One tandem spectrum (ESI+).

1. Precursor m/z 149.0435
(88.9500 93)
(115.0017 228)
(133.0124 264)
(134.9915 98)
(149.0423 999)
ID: Tentative composition C4H6N4NaO+. Retention 140 s.
Ranked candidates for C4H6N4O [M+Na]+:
- 14% 2,4-Diamino-6-hydroxypyrimidine, Nc1cc(=O)nc(N)[nH]1
- 86% none of these

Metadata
Organism or sample type: Citrus sinensis
Mass spectrometer: maXis 4G
Strain: Valencia orange
Material: leaf
Extract: ethanol
Study: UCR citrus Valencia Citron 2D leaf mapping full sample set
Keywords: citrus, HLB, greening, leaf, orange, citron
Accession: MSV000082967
